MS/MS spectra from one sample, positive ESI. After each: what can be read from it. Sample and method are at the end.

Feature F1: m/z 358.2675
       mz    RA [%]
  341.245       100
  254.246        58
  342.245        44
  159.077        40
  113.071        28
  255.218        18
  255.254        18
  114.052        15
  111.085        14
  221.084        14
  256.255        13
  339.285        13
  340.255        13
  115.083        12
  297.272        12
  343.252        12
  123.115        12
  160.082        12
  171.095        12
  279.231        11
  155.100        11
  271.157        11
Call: Ion C18H36N3O4+, likely [M+H]+ of C18H35N3O4; structure open. Likely class: Carboxylic acids and derivatives. Eluted at 4.9 min.
Assigned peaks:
113.071 = C5H9N2O+
123.115 = C9H15+
159.077 = C6H11N2O3+
254.246 = C16H32NO+
341.245 = C18H33N2O4+
Chance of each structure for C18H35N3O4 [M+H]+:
Citrulline-C12:0, CCCCCCCCCCCC(=O)NC(CCCNC(N)=O)C(=O)O (in silico), p=11%
something else, p=89%

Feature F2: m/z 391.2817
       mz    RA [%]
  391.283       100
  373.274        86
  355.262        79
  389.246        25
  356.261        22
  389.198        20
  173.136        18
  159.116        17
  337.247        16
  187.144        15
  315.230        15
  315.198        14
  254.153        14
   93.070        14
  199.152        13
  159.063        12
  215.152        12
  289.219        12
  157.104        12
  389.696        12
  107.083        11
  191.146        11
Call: The ion is C24H39O4+. Eluted at 4.4 min.

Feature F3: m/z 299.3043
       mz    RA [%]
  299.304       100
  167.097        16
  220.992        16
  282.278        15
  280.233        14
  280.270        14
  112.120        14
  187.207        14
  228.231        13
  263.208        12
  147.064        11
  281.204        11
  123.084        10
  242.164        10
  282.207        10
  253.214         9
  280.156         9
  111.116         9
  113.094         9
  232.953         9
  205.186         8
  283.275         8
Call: Best ion formula, uncertain: C18H39N2O+. This scan alone may not settle the call. Eluted at 5.2 min.

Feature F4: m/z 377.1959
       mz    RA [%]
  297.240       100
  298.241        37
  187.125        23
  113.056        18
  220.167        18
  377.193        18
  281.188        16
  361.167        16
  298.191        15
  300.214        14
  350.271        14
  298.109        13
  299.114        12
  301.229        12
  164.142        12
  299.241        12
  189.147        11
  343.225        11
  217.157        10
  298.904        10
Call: Best ion formula, uncertain: C16H34NaO6S+. Eluted at 6.0 min.
Assigned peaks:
113.056 = C4H10NaO2+
189.147 = C10H21O3+
281.188 = C15H30NaOS+
297.240 = C16H34NaO3+
361.167 = C15H30NaO6S+
377.193 = C16H34NaO6S+ (precursor)
Chance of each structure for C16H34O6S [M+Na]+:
2-(2-dodecoxyethoxy)ethyl hydrogen sulfate, CCCCCCCCCCCCOCCOCCOS(=O)(=O)O, p=46%
something else, p=54%

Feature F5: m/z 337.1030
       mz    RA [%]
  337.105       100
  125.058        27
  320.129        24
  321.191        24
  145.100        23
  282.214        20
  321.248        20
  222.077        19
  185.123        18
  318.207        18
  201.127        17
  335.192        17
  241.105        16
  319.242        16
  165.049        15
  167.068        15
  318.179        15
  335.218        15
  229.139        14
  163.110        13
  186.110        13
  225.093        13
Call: The ion is C18H18NaO5+. Another ion of the same compound would help confirm this. Eluted at 4.9 min.

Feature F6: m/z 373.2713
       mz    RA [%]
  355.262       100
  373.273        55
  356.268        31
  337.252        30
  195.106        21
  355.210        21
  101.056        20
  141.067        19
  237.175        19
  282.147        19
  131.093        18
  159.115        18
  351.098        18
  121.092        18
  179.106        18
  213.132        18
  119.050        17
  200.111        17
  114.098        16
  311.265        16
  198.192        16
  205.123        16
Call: Best ion formula, uncertain: C24H37O3+. Some main peaks are unassigned, so the spectrum may be mixed. Eluted at 4.4 min.

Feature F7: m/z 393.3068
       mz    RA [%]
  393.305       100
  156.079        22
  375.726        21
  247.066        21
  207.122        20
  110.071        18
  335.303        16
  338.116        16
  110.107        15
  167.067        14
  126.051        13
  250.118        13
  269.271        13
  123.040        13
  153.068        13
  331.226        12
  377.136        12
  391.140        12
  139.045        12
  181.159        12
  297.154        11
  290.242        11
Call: Best ion formula, uncertain: C21H42N2NaO3+. This scan alone may not settle the call. Eluted at 5.3 min.

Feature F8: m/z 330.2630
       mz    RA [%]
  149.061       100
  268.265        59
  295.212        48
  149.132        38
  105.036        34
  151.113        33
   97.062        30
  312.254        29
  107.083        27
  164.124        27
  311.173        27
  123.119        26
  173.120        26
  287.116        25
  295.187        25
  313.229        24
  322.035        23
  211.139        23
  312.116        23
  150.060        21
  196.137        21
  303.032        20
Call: The ion is C18H36NO4+. Eluted at 5.3 min.

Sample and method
Organism: Homo sapiens
MS platform: maXis
Preparation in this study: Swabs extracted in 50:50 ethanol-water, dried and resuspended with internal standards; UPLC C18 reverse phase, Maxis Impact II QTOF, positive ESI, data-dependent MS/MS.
Material: skin swab, armpit
Method: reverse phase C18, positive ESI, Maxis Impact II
Time: Week 12
Clinical group: healthy
Data set: Lululemon clothes study
Accession: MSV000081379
